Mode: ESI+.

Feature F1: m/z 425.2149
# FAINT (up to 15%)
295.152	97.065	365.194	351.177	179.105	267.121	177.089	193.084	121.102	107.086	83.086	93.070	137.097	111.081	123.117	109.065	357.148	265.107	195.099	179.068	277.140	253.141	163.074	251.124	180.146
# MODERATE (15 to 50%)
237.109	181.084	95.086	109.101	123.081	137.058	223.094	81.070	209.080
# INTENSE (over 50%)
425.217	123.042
Likely formula C20H34O8 ([M+Na]+, ion C20H34NaO8+). Estimated probability 0.86. Eluted at 745 s.
Annotated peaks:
- 425.217: C20H34NaO8+ precursor
- 365.194: C18H30NaO6+ (loss of C2H4O2)
- 351.177: C17H28NaO6+ (loss of C3H6O2)
- 295.152: C14H24NaO5+
- 267.121: C12H20NaO5+
- 253.141: C12H22NaO4+
- 223.094: C10H16NaO4+
- 195.099: C9H16NaO3+
- 193.084: C9H14NaO3+
- 181.084: C8H14NaO3+
- 179.105: C9H16NaO2+
- 179.068: C8H12NaO3+
- 177.089: C9H14NaO2+
- 163.074: C8H12NaO2+
- 137.097: C9H13O+
- 137.058: C6H10NaO2+
- 123.117: C9H15+
- 123.081: C8H11O+
- 123.042: C5H8NaO2+
- 121.102: C9H13+
- 111.081: C7H11O+
- 109.101: C8H13+
- 109.065: C7H9O+
- 107.086: C8H11+
- 97.065: C6H9O+
- 95.086: C7H11+
- 93.070: C7H9+
- 83.086: C6H11+
- 81.070: C6H9+

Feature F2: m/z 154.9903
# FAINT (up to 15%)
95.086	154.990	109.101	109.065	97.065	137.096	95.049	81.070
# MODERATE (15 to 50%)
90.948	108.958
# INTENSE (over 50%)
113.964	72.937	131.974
Likely inorganic or metal-containing ion. Estimated probability 0.80. Eluted at 745 s.

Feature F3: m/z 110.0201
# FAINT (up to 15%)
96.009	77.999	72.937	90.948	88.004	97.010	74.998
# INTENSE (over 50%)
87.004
Probably not a sample metabolite as such: magnesium adduct ion, MgC2H4N3O+. Estimated probability 0.92. Eluted at 746 s.

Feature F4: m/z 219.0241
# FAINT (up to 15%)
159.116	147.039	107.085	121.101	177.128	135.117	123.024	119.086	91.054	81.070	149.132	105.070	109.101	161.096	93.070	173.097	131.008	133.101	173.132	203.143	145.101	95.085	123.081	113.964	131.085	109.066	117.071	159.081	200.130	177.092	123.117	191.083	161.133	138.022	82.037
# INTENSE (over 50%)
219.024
Formula: undetermined. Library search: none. Eluted at 748 s.

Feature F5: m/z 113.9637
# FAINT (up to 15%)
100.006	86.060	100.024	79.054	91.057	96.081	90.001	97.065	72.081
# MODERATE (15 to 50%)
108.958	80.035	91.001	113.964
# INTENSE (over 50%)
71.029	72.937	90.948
Probably not a sample metabolite as such: iron adduct ion, FeC2H4NO+. Estimated probability 0.97. Eluted at 748 s.

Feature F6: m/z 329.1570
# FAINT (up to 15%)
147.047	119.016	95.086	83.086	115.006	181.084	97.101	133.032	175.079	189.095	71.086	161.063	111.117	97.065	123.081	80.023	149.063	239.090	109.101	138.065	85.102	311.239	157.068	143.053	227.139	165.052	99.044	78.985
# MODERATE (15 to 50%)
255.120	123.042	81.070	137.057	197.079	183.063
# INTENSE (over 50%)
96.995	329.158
Tentative composition C14H26NaO7+. This ion alone may not settle the call. Estimated probability 0.66. Eluted at 749 s.
Annotated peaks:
- 329.158: C14H26NaO7+ precursor
- 255.120: C11H20NaO5+ (loss of C3H6O2)
- 197.079: C8H14NaO4+
- 183.063: C7H12NaO4+
- 181.084: C8H14NaO3+
- 137.057: C6H10NaO2+
- 123.042: C5H8NaO2+
- 111.117: C8H15+
- 97.101: C7H13+
- 97.065: C6H9O+
- 95.086: C7H11+
- 83.086: C6H11+
- 81.070: C6H9+
- 71.086: C5H11+

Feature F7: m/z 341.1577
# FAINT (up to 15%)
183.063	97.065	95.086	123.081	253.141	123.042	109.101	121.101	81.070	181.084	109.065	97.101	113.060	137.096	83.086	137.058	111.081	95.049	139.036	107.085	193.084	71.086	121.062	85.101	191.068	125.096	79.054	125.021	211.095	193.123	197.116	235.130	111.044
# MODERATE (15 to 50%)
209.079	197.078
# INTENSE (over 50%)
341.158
Tentative composition C15H26NaO7+. Estimated probability 0.60. Eluted at 750 s.
Annotated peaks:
- 341.158: C15H26NaO7+ precursor
- 253.141: C12H22NaO4+ (loss of C3H4O3)
- 235.130: C12H20NaO3+
- 211.095: C9H16NaO4+
- 209.079: C9H14NaO4+
- 197.078: C8H14NaO4+
- 193.123: C12H17O2+
- 193.084: C9H14NaO3+
- 191.068: C9H12NaO3+
- 183.063: C7H12NaO4+
- 181.084: C8H14NaO3+
- 139.036: C5H8NaO3+
- 137.096: C9H13O+
- 137.058: C6H10NaO2+
- 125.096: C8H13O+
- 125.021: C4H6NaO3+
- 123.081: C8H11O+
- 123.042: C5H8NaO2+
- 121.101: C9H13+
- 121.062: C6H10NaO+
- 113.060: C6H9O2+
- 111.081: C7H11O+
- 111.044: C6H7O2+
- 109.101: C8H13+
- 109.065: C7H9O+
- 107.085: C8H11+
- 97.101: C7H13+
- 97.065: C6H9O+
- 95.086: C7H11+
- 95.049: C6H7O+
- 85.101: C6H13+
- 83.086: C6H11+
- 81.070: C6H9+
- 79.054: C6H7+
- 71.086: C5H11+

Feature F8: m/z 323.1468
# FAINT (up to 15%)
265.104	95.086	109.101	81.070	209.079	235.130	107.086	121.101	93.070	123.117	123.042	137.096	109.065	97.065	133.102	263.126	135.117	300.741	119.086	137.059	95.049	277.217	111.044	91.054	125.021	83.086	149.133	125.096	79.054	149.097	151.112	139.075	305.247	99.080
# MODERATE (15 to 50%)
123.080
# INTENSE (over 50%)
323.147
Likely formula C15H24O6 ([M+Na]+, ion C15H24NaO6+). Estimated probability 0.81. Eluted at 750 s.
Annotated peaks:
- 323.147: C15H24NaO6+ precursor
- 265.104: C12H18NaO5+ (loss of C3H6O)
- 263.126: C13H20NaO4+ (loss of C2H4O2)
- 235.130: C12H20NaO3+ (loss of C3H4O3)
- 209.079: C9H14NaO4+
- 151.112: C10H15O+
- 149.133: C11H17+
- 149.097: C10H13O+
- 139.075: C8H11O2+
- 137.096: C9H13O+
- 137.059: C8H9O2+
- 135.117: C10H15+
- 133.102: C10H13+
- 125.096: C8H13O+
- 125.021: C4H6NaO3+
- 123.117: C9H15+
- 123.080: C8H11O+
- 123.042: C5H8NaO2+
- 121.101: C9H13+
- 119.086: C9H11+
- 111.044: C6H7O2+
- 109.101: C8H13+
- 109.065: C7H9O+
- 107.086: C8H11+
- 99.080: C6H11O+
- 97.065: C6H9O+
- 95.086: C7H11+
- 95.049: C6H7O+
- 93.070: C7H9+
- 91.054: C7H7+
- 83.086: C6H11+
- 81.070: C6H9+
- 79.054: C6H7+

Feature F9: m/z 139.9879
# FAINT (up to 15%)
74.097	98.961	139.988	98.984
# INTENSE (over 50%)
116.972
Likely inorganic or metal-containing ion. Estimated probability 0.80. Eluted at 751 s.

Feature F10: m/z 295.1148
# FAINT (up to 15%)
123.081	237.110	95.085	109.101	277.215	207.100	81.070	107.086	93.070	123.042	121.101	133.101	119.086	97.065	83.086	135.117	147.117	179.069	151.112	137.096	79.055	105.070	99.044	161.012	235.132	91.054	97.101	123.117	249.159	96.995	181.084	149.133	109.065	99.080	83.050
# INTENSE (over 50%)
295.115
Tentative composition C13H20NaO6+. This scan alone may not settle the call. Estimated probability 0.68. Eluted at 751 s.
Annotated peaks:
- 295.115: C13H20NaO6+ precursor
- 237.110: C11H18NaO4+ (loss of C2H2O2)
- 207.100: C10H16NaO3+ (loss of C3H4O3)
- 181.084: C8H14NaO3+
- 179.069: C8H12NaO3+
- 151.112: C10H15O+
- 149.133: C11H17+
- 147.117: C11H15+
- 137.096: C9H13O+
- 135.117: C10H15+
- 133.101: C10H13+
- 123.117: C9H15+
- 123.081: C8H11O+
- 123.042: C5H8NaO2+
- 121.101: C9H13+
- 119.086: C9H11+
- 109.101: C8H13+
- 109.065: C7H9O+
- 107.086: C8H11+
- 105.070: C8H9+
- 99.080: C6H11O+
- 99.044: C5H7O2+
- 97.101: C7H13+
- 97.065: C6H9O+
- 95.085: C7H11+
- 93.070: C7H9+
- 91.054: C7H7+
- 83.086: C6H11+
- 83.050: C5H7O+
- 81.070: C6H9+
- 79.055: C6H7+

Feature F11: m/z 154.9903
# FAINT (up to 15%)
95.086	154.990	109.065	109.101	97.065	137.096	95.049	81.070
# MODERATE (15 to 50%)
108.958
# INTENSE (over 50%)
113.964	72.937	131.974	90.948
Likely inorganic or metal-containing ion. Estimated probability 0.80. Eluted at 754 s.

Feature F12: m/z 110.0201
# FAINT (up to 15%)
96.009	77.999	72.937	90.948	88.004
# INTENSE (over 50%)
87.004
Probably not a sample metabolite as such: magnesium adduct ion, MgC2H4N3O+. This scan alone may not settle the call. Estimated probability 0.90. Eluted at 755 s.

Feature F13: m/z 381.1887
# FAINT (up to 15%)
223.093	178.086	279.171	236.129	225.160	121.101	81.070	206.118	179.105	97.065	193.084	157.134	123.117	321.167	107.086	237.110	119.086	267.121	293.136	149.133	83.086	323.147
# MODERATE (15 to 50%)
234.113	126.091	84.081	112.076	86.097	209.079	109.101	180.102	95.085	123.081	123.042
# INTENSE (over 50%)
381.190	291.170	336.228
Losses from the precursor: C2H4O2 to 321.167. Low-mass fragments fit 149.133 C11H17+, 126.091 C7H12NO+, 123.117 C9H15+, 123.081 C8H11O+, 121.101 C9H13+, 119.086 C9H11+, 112.076 C6H10NO+, 109.101 C8H13+, 107.086 C8H11+, 97.065 C6H9O+, 95.085 C7H11+, 86.097 C5H12N+, 84.081 C5H10N+, 83.086 C6H11+, 81.070 C6H9+. Possible markers: 86.097 (leucine or isoleucine immonium), 84.081 (lysine or pipecolate immonium). Formula: undetermined. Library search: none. Eluted at 756 s.

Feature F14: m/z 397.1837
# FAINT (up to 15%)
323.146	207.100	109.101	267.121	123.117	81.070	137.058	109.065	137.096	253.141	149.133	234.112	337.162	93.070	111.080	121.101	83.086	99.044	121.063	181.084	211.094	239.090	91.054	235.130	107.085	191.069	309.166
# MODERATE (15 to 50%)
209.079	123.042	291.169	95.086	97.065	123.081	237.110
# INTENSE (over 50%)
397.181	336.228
Losses from the precursor: C2H4O2 to 337.162. Low-mass fragments fit 149.133 C11H17+, 137.096 C9H13O+, 123.117 C9H15+, 123.081 C8H11O+, 121.101 C9H13+, 111.080 C7H11O+, 109.101 C8H13+, 109.065 C7H9O+, 107.085 C8H11+, 99.044 C5H7O2+, 97.065 C6H9O+, 95.086 C7H11+, 93.070 C7H9+, 91.054 C7H7+, 83.086 C6H11+, 81.070 C6H9+. Formula: undetermined. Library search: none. Eluted at 756 s.

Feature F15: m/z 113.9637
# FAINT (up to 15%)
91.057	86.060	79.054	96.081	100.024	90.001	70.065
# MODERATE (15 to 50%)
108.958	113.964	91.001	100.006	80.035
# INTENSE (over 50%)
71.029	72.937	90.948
Probably not a sample metabolite as such: iron adduct ion, FeC2H4NO+. Estimated probability 0.97. Eluted at 759 s.

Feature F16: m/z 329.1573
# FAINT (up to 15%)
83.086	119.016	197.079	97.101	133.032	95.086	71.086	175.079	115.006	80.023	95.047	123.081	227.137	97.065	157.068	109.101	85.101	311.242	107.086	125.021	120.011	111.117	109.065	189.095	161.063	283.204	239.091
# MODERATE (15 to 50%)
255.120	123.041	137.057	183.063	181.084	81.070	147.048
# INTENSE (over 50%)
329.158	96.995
Tentative composition C14H26NaO7+. This ion alone may not settle the call. Estimated probability 0.73. Eluted at 760 s.
Annotated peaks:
- 329.158: C14H26NaO7+ precursor
- 255.120: C11H20NaO5+ (loss of C3H6O2)
- 197.079: C8H14NaO4+
- 183.063: C7H12NaO4+
- 181.084: C8H14NaO3+
- 137.057: C6H10NaO2+
- 123.081: C8H11O+
- 123.041: C5H8NaO2+
- 109.101: C8H13+
- 97.101: C7H13+
- 97.065: C6H9O+
- 95.086: C7H11+
- 95.047: C4H8NaO+
- 85.101: C6H13+
- 83.086: C6H11+
- 81.070: C6H9+
- 71.086: C5H11+

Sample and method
Instrument: Q Exactive
Method: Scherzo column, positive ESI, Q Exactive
Run type: blank
Study: Tomato Endophyte Positive Mode
Tags: Tomato, Endophyte
